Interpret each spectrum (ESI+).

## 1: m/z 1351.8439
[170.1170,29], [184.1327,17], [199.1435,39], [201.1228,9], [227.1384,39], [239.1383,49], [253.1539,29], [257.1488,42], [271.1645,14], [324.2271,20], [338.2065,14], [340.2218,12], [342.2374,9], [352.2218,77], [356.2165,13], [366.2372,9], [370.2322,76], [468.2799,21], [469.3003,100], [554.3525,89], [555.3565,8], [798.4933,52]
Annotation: Small ions: 170.1170 C9H16NO2+. Formula: undetermined. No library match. Retention time: 8.1 min.

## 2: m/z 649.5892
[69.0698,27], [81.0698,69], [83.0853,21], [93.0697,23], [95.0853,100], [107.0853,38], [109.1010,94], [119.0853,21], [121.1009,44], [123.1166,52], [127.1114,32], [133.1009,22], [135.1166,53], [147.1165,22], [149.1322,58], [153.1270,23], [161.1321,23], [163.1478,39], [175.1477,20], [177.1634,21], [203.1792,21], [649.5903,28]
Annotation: A weak lead: CE 18:2, C45H76O2, [M+H]+. Retention time: 8.3 min.
Fragment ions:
649.5903 = C45H77O2+ (precursor)
203.1792 = C15H23+
177.1634 = C13H21+
175.1477 = C13H19+
163.1478 = C12H19+
161.1321 = C12H17+
153.1270 = C10H17O+
149.1322 = C11H17+
147.1165 = C11H15+
135.1166 = C10H15+
133.1009 = C10H13+
127.1114 = C8H15O+
123.1166 = C9H15+
119.0853 = C9H11+
109.1010 = C8H13+
107.0853 = C8H11+
95.0853 = C7H11+
93.0697 = C7H9+
83.0853 = C6H11+
81.0698 = C6H9+
69.0698 = C5H9+

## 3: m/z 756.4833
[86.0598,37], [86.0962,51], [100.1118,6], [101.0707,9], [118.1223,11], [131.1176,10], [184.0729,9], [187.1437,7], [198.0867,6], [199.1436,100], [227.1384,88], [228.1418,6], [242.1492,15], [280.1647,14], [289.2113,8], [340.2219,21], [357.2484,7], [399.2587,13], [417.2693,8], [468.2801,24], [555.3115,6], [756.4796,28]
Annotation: C36H66N7O10+; most likely C36H65N7O10 as [M+H]+. No structure assigned. Retention time: 8.2 min.
Fragment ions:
756.4796 = C36H66N7O10+ (precursor)
555.3115 = C25H43N6O8+
417.2693 = C19H37N4O6+
357.2484 = C17H33N4O4+
340.2219 = C17H30N3O4+
289.2113 = C14H29N2O4+
280.1647 = C14H22N3O3+
242.1492 = C11H20N3O3+
227.1384 = C11H19N2O3+
199.1436 = C10H19N2O2+
198.0867 = C8H12N3O3+
187.1437 = C9H19N2O2+
131.1176 = C6H15N2O+
118.1223 = C6H16NO+
101.0707 = C4H9N2O+
100.1118 = C6H14N+
86.0962 = C5H12N+
86.0598 = C4H8NO+

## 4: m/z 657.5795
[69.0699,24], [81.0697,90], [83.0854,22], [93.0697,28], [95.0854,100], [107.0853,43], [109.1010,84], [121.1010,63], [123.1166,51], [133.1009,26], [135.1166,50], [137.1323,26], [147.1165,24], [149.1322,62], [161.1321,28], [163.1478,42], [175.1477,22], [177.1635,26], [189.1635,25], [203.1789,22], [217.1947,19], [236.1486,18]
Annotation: Tentative formulas, best first: C43H77O4+, score 0.86. Top candidate: [M+H]+ of C43H76O4. Under C43H77O4+: peaks explained: 217.1947 C16H25+, 203.1789 C15H23+, 189.1635 C14H21+, 177.1635 C13H21+, 175.1477 C13H19+, 163.1478 C12H19+, 161.1321 C12H17+, 149.1322 C11H17+, 147.1165 C11H15+, 137.1323 C10H17+, 135.1166 C10H15+, 133.1009 C10H13+, 123.1166 C9H15+, 109.1010 C8H13+, 107.0853 C8H11+, 95.0854 C7H11+, 93.0697 C7H9+, 83.0854 C6H11+, 81.0697 C6H9+, 69.0699 C5H9+. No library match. Retention time: 8.3 min.

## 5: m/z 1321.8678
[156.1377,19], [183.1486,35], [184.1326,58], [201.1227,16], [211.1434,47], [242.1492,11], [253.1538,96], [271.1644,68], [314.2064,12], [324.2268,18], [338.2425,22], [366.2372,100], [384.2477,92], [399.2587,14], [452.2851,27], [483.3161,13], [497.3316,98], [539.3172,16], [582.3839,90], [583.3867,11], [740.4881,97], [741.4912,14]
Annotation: Ion formula probably C65H117N12O16+. Retention time: 8.3 min.
Fragment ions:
384.2477 = C19H34N3O5+
366.2372 = C19H32N3O4+
338.2425 = C18H32N3O3+
324.2268 = C17H30N3O3+
314.2064 = C15H28N3O4+
271.1644 = C13H23N2O4+
253.1538 = C13H21N2O3+
242.1492 = C11H20N3O3+
211.1434 = C11H19N2O2+
201.1227 = C9H17N2O3+
184.1326 = C10H18NO2+
183.1486 = C10H19N2O+
156.1377 = C9H18NO+

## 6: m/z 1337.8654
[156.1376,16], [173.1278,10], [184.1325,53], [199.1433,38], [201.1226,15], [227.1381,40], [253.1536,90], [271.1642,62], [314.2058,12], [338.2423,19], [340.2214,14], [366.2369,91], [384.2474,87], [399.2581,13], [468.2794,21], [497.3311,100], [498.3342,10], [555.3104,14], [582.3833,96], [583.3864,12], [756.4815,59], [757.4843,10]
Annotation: Small ions: 173.1278 C8H17N2O2+, 156.1376 C9H18NO+. Formula: undetermined. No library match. Retention time: 8.2 min.

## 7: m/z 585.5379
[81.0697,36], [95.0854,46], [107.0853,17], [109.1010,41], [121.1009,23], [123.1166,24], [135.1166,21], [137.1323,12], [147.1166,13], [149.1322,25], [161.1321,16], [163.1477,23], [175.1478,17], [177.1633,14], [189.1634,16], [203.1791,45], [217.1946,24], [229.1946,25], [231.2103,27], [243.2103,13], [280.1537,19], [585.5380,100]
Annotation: Tentative formulas, best first: C43H69+, score 0.79. Under C43H69+: assigned ions: 243.2103 C18H27+, 231.2103 C17H27+, 229.1946 C17H25+, 217.1946 C16H25+, 203.1791 C15H23+, 189.1634 C14H21+, 177.1633 C13H21+, 175.1478 C13H19+, 163.1477 C12H19+, 161.1321 C12H17+, 149.1322 C11H17+, 147.1166 C11H15+, 137.1323 C10H17+, 135.1166 C10H15+, 123.1166 C9H15+, 109.1010 C8H13+, 107.0853 C8H11+, 95.0854 C7H11+, 81.0697 C6H9+. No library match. Retention time: 8.3 min.

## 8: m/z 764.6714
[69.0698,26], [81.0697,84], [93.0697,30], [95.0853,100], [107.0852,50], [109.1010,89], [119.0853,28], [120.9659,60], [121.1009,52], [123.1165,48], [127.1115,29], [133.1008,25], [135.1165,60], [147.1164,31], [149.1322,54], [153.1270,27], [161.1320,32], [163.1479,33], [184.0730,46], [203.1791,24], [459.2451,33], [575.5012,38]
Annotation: Small ions: 163.1479 C12H19+, 161.1320 C12H17+, 153.1270 C10H17O+, 149.1322 C11H17+, 147.1164 C11H15+, 135.1165 C10H15+, 133.1008 C10H13+, 127.1115 C8H15O+, 123.1165 C9H15+, 119.0853 C9H11+, 109.1010 C8H13+, 107.0852 C8H11+, 95.0853 C7H11+, 93.0697 C7H9+, 81.0697 C6H9+, 69.0698 C5H9+. Formula: undetermined. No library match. Retention time: 8.1 min.

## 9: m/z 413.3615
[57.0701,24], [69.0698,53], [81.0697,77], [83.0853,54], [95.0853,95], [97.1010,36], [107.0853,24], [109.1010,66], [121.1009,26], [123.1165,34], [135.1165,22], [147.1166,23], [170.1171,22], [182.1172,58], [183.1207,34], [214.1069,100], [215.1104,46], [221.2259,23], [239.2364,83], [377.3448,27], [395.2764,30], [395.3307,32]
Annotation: C25H49O4+; most likely C25H48O4 as [M+H]+. No structure assigned. Retention time: 8.3 min.
Fragment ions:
239.2364 = C16H31O+
221.2259 = C16H29+
147.1166 = C11H15+
135.1165 = C10H15+
123.1165 = C9H15+
109.1010 = C8H13+
107.0853 = C8H11+
97.1010 = C7H13+
95.0853 = C7H11+
83.0853 = C6H11+
81.0697 = C6H9+
69.0698 = C5H9+
57.0701 = C4H9+

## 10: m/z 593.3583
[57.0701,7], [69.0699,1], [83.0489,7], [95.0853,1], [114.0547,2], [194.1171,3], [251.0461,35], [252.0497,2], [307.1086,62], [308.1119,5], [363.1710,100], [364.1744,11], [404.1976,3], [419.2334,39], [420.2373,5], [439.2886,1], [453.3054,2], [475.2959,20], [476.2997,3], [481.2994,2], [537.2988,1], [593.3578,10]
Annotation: Small ions: 83.0489 C5H7O+, 57.0701 C4H9+. Formula: undetermined. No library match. Retention time: 8.2 min.

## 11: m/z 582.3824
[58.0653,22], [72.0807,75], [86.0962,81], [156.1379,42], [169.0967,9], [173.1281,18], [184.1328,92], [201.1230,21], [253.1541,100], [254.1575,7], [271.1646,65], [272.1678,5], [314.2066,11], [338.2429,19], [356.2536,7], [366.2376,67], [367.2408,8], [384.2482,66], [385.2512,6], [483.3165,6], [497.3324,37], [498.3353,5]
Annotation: Small ions: 173.1281 C8H17N2O2+, 169.0967 C8H13N2O2+, 156.1379 C9H18NO+, 86.0962 C5H12N+, 72.0807 C4H10N+, 58.0653 C3H8N+. Often a marker: 86.0962 (leucine or isoleucine immonium); isomers are possible. Formula: undetermined. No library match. Retention time: 8.2 min.

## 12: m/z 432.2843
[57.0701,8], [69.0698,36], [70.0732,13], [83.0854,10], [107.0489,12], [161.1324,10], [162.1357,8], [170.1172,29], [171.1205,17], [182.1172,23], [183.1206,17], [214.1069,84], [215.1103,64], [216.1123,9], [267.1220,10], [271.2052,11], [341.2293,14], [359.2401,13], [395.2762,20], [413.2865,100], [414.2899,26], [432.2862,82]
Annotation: Ion formula probably C27H39NNaO2+. This ion alone may not settle the call. Much of the strong signal is not assigned to this ion. Retention time: 8.1 min.

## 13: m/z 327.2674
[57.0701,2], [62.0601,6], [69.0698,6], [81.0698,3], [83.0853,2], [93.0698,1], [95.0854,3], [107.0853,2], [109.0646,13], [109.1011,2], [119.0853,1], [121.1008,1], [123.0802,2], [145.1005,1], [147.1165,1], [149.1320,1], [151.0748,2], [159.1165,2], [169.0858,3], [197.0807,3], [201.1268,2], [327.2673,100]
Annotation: Small ions: 159.1165 C12H15+, 149.1320 C11H17+, 147.1165 C11H15+, 145.1005 C11H13+, 123.0802 C8H11O+, 119.0853 C9H11+, 109.1011 C8H13+, 109.0646 C7H9O+, 107.0853 C8H11+, 95.0854 C7H11+, 93.0698 C7H9+, 83.0853 C6H11+, 81.0698 C6H9+, 69.0698 C5H9+, 62.0601 C2H8NO+, 57.0701 C4H9+. Formula: undetermined. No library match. Retention time: 8.3 min.

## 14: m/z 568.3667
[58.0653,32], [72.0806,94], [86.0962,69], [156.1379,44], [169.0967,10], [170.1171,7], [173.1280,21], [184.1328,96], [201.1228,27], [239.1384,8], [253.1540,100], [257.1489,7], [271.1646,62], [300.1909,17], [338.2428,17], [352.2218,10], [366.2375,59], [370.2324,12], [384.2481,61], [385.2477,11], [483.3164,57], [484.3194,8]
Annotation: Small ions: 173.1280 C8H17N2O2+, 170.1171 C9H16NO2+, 169.0967 C8H13N2O2+, 156.1379 C9H18NO+, 86.0962 C5H12N+, 72.0806 C4H10N+, 58.0653 C3H8N+. Often a marker: 86.0962 (leucine or isoleucine immonium); isomers are possible. Formula: undetermined. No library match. Retention time: 8.0 min.

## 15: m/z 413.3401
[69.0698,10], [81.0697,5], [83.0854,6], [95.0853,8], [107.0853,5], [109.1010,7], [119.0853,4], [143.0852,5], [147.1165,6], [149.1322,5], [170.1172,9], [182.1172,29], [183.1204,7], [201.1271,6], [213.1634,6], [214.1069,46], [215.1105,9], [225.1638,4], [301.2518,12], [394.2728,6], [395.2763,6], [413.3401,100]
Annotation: C28H45O2+; most likely C28H44O2 as [M+H]+. No structure assigned. Retention time: 8.4 min.

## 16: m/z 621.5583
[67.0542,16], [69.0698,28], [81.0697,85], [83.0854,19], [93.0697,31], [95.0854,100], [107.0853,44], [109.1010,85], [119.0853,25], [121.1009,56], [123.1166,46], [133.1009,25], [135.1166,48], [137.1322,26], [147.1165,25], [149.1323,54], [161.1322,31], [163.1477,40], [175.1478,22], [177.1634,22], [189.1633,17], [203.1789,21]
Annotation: Tentative formulas, best first: C43H73O2+, score 0.88. Under C43H73O2+: main product ions: 203.1789 C15H23+, 189.1633 C14H21+, 177.1634 C13H21+, 175.1478 C13H19+, 163.1477 C12H19+, 161.1322 C12H17+, 149.1323 C11H17+, 147.1165 C11H15+, 137.1322 C10H17+, 135.1166 C10H15+, 133.1009 C10H13+, 123.1166 C9H15+, 119.0853 C9H11+, 109.1010 C8H13+, 107.0853 C8H11+, 95.0854 C7H11+, 93.0697 C7H9+, 83.0854 C6H11+, 81.0697 C6H9+, 69.0698 C5H9+, 67.0542 C5H7+. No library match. Retention time: 8.4 min.

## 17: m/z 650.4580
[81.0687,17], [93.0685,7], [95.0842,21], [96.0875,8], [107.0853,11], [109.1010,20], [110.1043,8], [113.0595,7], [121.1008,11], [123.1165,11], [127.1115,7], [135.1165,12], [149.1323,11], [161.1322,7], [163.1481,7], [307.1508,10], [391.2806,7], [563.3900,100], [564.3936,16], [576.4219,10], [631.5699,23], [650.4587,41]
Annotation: Small ions: 163.1481 C12H19+, 161.1322 C12H17+, 149.1323 C11H17+, 135.1165 C10H15+, 127.1115 C8H15O+, 123.1165 C9H15+, 113.0595 C6H9O2+, 109.1010 C8H13+, 107.0853 C8H11+. Formula: undetermined. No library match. Retention time: 8.1 min.

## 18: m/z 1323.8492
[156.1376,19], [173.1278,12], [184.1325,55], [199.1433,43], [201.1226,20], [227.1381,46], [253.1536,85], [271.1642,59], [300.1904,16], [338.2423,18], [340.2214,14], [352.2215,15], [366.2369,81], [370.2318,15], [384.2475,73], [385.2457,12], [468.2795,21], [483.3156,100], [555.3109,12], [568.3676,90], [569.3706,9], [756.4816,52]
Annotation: Small ions: 173.1278 C8H17N2O2+, 156.1376 C9H18NO+. Formula: undetermined. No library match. Retention time: 8.0 min.

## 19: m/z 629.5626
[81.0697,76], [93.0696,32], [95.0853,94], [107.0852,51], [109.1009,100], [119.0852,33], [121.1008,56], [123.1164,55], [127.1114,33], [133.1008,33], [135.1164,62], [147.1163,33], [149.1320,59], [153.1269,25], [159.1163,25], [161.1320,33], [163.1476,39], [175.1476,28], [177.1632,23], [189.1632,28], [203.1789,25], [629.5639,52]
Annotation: Tentative formulas, best first: C45H73O+, score 0.52. Top candidate: [M+H]+ of C45H72O. Under C45H73O+: peaks explained: 203.1789 C15H23+, 189.1632 C14H21+, 177.1632 C13H21+, 175.1476 C13H19+, 163.1476 C12H19+, 161.1320 C12H17+, 159.1163 C12H15+, 153.1269 C10H17O+, 149.1320 C11H17+, 147.1163 C11H15+, 135.1164 C10H15+, 133.1008 C10H13+, 127.1114 C8H15O+, 123.1164 C9H15+, 119.0852 C9H11+, 109.1009 C8H13+, 107.0852 C8H11+, 95.0853 C7H11+, 93.0696 C7H9+, 81.0697 C6H9+. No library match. Retention time: 8.1 min.

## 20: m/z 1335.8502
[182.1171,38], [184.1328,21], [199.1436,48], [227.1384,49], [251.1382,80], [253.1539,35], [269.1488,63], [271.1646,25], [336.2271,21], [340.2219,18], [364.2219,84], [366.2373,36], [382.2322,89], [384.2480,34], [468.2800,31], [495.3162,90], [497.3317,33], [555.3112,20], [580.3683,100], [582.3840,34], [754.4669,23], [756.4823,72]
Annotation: Formula: undetermined. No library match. Retention time: 8.0 min.

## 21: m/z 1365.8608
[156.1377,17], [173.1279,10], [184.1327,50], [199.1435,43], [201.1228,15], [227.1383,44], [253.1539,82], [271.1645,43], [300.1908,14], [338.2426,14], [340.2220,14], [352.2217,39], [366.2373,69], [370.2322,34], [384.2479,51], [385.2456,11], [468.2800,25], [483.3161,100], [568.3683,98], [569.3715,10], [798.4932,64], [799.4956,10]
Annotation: Small ions: 173.1279 C8H17N2O2+, 156.1377 C9H18NO+. Formula: undetermined. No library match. Retention time: 8.2 min.

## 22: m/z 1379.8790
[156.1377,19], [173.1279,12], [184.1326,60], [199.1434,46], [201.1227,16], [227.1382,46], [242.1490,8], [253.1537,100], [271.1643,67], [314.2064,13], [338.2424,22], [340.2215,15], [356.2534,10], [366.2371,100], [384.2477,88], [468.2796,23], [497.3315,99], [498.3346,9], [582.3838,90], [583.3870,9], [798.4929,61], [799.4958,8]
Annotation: Small ions: 173.1279 C8H17N2O2+, 156.1377 C9H18NO+. Formula: undetermined. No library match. Retention time: 8.4 min.

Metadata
Organism: Alternaria
Instrument: Q Exactive
Preparation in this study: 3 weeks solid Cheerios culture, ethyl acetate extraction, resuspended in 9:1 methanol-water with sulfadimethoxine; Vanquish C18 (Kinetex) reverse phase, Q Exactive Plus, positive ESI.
Extract: ethyl acetate
Method: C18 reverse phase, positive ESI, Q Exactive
Time: 3 weeks
Material: fungal culture extract
Title: Chemical and Genetic Fungal Diversity
MassIVE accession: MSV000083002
